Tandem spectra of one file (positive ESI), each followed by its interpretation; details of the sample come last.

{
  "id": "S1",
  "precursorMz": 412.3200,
  "peaks": [[98.096, 11, "C6H12N+"], [99.100, 1], [412.320, 100, "C27H42NO2+ precursor"]]
}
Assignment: The ion is C27H42NO2+. It comes off at 5.7 min.

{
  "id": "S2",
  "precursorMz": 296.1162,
  "peaks": [[43.018, 2], [138.053, 3], [139.063, 2], [151.051, 2], [164.056, 8, "C6H6N5O+ loss of C6H12OS"], [180.009, 4], [212.060, 100, "C7H10N5OS+ loss of C5H8O"], [213.062, 4], [214.058, 3], [278.105, 11, "C12H16N5OS+ loss of H2O"], [296.116, 23, "C12H18N5O2S+ precursor"]]
}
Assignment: Ion formula probably C12H18N5O2S+. It comes off at 5.7 min.

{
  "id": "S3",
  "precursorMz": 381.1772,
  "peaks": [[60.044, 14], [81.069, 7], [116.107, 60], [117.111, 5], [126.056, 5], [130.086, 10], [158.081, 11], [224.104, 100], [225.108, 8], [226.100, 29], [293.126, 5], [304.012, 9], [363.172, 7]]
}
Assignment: By mass alone: 158.081 C7H12NO3+, 130.086 C6H12NO2+, 116.107 C6H14NO+, 81.069 C6H9+, 60.044 C2H6NO+. Formula: undetermined. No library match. It comes off at 5.9 min.

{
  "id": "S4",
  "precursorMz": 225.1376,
  "peaks": [[86.096, 3, "C5H12N+ loss of C10H5N"], [114.050, 2], [115.053, 3, "C9H7+ loss of C6H10N2"], [130.064, 2, "C9H8N+ loss of C6H9N"], [146.062, 2], [154.066, 14], [155.070, 6], [181.076, 21, "C12H9N2+ loss of C3H8"], [182.083, 44, "C12H10N2+•"], [183.087, 9], [225.138, 100, "C15H17N2+ precursor"]]
}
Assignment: Ion formula probably C15H17N2+. This spectrum alone may not be enough to confirm it. It comes off at 5.9 min.
Candidates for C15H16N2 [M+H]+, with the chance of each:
1-(2-methylpropyl)-9H-pyrido[3,4-b]indole, CC(C)Cc1nccc2c1[nH]c1ccccc12: 27%
1-butyl-9H-pyrido[3,4-b]indole, CCCCc1nccc2c1[nH]c1ccccc12: 11%
Marinoquinoline B, CC(C)Cc1nc2ccccc2c2cc[nH]c12: 3%
something else: 59%

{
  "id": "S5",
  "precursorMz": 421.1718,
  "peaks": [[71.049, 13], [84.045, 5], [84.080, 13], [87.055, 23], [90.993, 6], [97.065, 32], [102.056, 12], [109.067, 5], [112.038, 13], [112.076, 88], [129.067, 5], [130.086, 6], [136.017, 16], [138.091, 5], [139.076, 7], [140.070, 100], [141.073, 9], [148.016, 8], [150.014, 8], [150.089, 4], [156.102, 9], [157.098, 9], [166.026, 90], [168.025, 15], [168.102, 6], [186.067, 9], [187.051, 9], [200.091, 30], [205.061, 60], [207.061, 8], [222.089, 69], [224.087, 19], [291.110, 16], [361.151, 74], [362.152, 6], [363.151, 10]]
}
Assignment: Precursor loses C2H4O2 to 361.151. By mass alone: 140.070 C7H10NO2+, 138.091 C8H12NO+, 130.086 C6H12NO2+, 112.076 C6H10NO+, 112.038 C5H6NO2+, 97.065 C6H9O+, 87.055 C3H7N2O+, 84.080 C5H10N+, 71.049 C4H7O+. Formula: undetermined. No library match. It comes off at 5.9 min.

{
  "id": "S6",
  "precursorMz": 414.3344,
  "peaks": [[98.096, 10, "C6H12N+"], [126.125, 1], [414.334, 100, "C27H44NO2+ precursor"]]
}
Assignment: Likely formula C27H43NO2 ([M+H]+, ion C27H44NO2+). It comes off at 6.0 min.
Candidates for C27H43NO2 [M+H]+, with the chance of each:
Rubijervine, CC1CCC2C(C)C3C(CC4C5CC=C6CC(O)CCC6(C)C5CC(O)C43C)N2C1: 34%
Ziebeimine, CC1CCC2C(C)C3=C(CN2C1)C1CC2C(CC(O)C4CC(O)CCC42C)C1CC3: 16%
Veralkamine, CC1CCC(C(C)C2(C)C3=CCC4C(CC=C5CC(O)CCC54C)C3CC2O)NC1: 13%
Isorubijervine, CC1CCC2C(C)C3C(CC4C5CC=C6CC(O)CCC6(C)C5CCC43CO)N2C1: 6%
CC1CCC(C(C)C2CC(=O)C3=C4CCC5CC(O)CCC5(C)C4CCC32C)NC1: 4%
something else: 27%

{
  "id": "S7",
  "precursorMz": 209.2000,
  "peaks": [[55.054, 2, "C4H7+ loss of C9H18N2"], [83.085, 1, "C6H11+ loss of C7H14N2"], [127.122, 17, "C7H15N2+ loss of C6H10"], [128.125, 1], [209.200, 100, "C13H25N2+ precursor"]]
}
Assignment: Likely formula C13H24N2 ([M+H]+, ion C13H25N2+). It comes off at 6.0 min.

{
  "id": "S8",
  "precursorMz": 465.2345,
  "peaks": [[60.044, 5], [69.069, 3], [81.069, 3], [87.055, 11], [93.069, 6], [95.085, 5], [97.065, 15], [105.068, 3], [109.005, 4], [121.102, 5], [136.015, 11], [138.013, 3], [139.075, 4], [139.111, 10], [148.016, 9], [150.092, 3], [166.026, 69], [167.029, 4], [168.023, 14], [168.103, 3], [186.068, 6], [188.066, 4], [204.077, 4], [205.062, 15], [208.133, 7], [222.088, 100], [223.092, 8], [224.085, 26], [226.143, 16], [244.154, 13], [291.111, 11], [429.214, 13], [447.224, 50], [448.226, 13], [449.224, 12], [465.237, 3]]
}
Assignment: Precursor loses H2O to 447.224, 2 H2O to 429.214. By mass alone: 97.065 C6H9O+, 93.069 C7H9+, 87.055 C3H7N2O+. Formula: undetermined. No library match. It comes off at 6.0 min.

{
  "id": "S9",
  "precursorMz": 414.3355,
  "peaks": [[98.096, 11, "C6H12N+"], [99.101, 2], [414.335, 100, "C27H44NO2+ precursor"]]
}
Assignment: Likely formula C27H43NO2 ([M+H]+, ion C27H44NO2+). A better scan would help confirm this. It comes off at 6.1 min.
Candidates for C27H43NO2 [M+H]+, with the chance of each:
Ziebeimine, CC1CCC2C(C)C3=C(CN2C1)C1CC2C(CC(O)C4CC(O)CCC42C)C1CC3: 20%
Rubijervine, CC1CCC2C(C)C3C(CC4C5CC=C6CC(O)CCC6(C)C5CC(O)C43C)N2C1: 13%
something else: 67%

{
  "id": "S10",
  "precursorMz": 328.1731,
  "peaks": [[97.028, 100, "C5H5O2+"], [109.101, 17, "C8H13+"], [144.136, 19], [155.935, 5], [202.070, 20, "C8H12NO5+ loss of C8H14O"]]
}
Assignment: Ion formula probably C16H26NO6+. It comes off at 6.3 min.

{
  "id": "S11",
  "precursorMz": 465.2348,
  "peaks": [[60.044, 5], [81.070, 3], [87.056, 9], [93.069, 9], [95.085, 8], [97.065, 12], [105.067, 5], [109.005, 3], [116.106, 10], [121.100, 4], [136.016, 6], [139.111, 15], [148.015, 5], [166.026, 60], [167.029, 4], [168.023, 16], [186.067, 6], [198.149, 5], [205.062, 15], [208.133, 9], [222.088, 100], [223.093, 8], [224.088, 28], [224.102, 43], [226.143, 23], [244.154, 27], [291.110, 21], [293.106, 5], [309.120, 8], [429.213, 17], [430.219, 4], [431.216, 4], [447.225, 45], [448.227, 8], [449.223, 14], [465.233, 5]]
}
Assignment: Precursor loses H2O to 447.225, 2 H2O to 429.213. By mass alone: 139.111 C9H15O+, 116.106 C6H14NO+, 97.065 C6H9O+, 95.085 C7H11+, 93.069 C7H9+, 87.056 C3H7N2O+. Formula: undetermined. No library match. It comes off at 6.3 min.

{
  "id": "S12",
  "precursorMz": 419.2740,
  "peaks": [[60.044, 8, "C2H6NO+"], [84.043, 8, "C4H6NO+"], [84.080, 4, "C5H10N+"], [86.059, 2, "C4H8NO+"], [96.044, 8, "C5H6NO+"], [97.028, 44, "C5H5O2+"], [106.049, 15, "C3H8NO3+"], [109.065, 1], [109.101, 17, "C8H13+"], [110.104, 2], [114.055, 10, "C5H8NO2+"], [122.096, 2, "C8H12N+"], [132.064, 39, "C5H10NO3+"], [133.068, 2], [150.076, 2, "C5H12NO4+"], [152.106, 9, "C9H14NO+"], [170.118, 2], [178.070, 3, "C6H12NO5+"], [184.059, 2], [188.127, 6, "C9H18NO3+"], [196.133, 2], [202.069, 12], [206.137, 8], [214.143, 9, "C11H20NO3+"], [232.153, 24, "C11H22NO4+ loss of C9H17NO3"], [233.160, 3], [304.173, 10, "C14H26NO6+ loss of C6H13NO"], [310.164, 5], [328.174, 24], [329.174, 2], [346.199, 2], [365.237, 1], [383.251, 10, "C20H35N2O5+ loss of 2 H2O"], [384.257, 2], [401.262, 7, "C20H37N2O6+ loss of H2O"], [419.273, 100, "C20H39N2O7+ precursor"]]
}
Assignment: Likely formula C20H38N2O7 ([M+H]+, ion C20H39N2O7+). It comes off at 6.4 min.

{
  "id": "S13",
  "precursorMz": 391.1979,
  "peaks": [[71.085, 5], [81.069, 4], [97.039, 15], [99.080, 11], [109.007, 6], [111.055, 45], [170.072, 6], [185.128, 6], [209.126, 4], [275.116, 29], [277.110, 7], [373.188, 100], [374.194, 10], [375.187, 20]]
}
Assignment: Precursor loses H2O to 373.188. By mass alone: 111.055 C5H7N2O+, 99.080 C6H11O+, 97.039 C4H5N2O+. Formula: undetermined. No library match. It comes off at 6.4 min.

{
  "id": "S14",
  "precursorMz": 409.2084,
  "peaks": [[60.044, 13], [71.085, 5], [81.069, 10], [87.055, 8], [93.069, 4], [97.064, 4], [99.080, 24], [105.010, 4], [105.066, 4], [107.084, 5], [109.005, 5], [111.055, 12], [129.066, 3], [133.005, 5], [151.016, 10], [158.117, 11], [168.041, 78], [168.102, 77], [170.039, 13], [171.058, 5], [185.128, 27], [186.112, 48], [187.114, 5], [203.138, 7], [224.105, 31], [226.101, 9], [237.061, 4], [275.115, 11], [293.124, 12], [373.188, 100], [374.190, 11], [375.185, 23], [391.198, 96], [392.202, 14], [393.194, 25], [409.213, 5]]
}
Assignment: Precursor loses H2O to 391.198, 2 H2O to 373.188. By mass alone: 168.102 C9H14NO2+, 158.117 C8H16NO2+, 111.055 C5H7N2O+, 99.080 C6H11O+, 87.055 C3H7N2O+, 81.069 C6H9+, 71.085 C5H11+, 60.044 C2H6NO+. Formula: undetermined. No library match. It comes off at 6.4 min.

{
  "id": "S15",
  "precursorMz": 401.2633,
  "peaks": [[57.070, 3], [60.044, 6, "C2H6NO+"], [67.054, 4, "C5H7+"], [81.069, 2], [84.044, 11, "C4H6NO+"], [86.059, 4, "C4H8NO+"], [88.038, 3], [96.044, 28, "C5H6NO+"], [106.049, 10, "C3H8NO3+"], [109.100, 30, "C8H13+"], [114.055, 33, "C5H8NO2+"], [132.065, 19, "C5H10NO3+"], [134.095, 4], [151.952, 2], [152.106, 9, "C9H14NO+"], [152.946, 12], [170.956, 25], [188.127, 18, "C9H18NO3+"], [201.089, 4], [214.144, 8], [219.096, 13, "C8H15N2O5+ loss of C12H22O"], [230.961, 4], [232.151, 3], [264.914, 5], [264.940, 9], [309.178, 9], [323.907, 6], [323.948, 6], [324.914, 3], [324.945, 23], [327.189, 9, "C16H27N2O5+ loss of C4H10O"], [341.922, 3], [345.201, 100, "C16H29N2O6+ loss of C4H8"], [346.204, 12], [383.252, 2], [401.262, 73, "C20H37N2O6+ precursor"]]
}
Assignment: Likely formula C20H36N2O6 ([M+H]+, ion C20H37N2O6+). A better scan would help confirm this. It comes off at 6.5 min.
Candidates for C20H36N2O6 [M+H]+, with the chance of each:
C=C(C)CC(NC(=O)C(CO)NC(=O)CCCCC(C)C)C(O)C1(CO)CO1 (in silico): 13%
something else: 87%

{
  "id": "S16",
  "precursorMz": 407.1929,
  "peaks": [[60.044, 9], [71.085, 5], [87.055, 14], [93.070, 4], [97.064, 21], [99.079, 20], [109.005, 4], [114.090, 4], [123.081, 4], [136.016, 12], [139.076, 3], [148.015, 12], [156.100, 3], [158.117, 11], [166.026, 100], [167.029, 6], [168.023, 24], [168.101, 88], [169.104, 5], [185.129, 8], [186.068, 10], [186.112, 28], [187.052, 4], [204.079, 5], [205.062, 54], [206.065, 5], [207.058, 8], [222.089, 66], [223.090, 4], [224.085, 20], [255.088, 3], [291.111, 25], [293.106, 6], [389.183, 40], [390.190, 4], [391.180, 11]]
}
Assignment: Precursor loses H2O to 389.183. By mass alone: 97.064 C6H9O+, 87.055 C3H7N2O+, 71.085 C5H11+, 60.044 C2H6NO+. Tentative formulas, best first: C16H31N4O6S+ (94% of fragment height). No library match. It comes off at 6.7 min.

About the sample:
Sample origin: Streptomyces sp. BRA-346
Instrument: ESI-qQTOF Impact II
Dose: 100 ug/ml
Medium: A1 medium
Extract: ethyl acetate crude extract
Treatment: ampicillin
Data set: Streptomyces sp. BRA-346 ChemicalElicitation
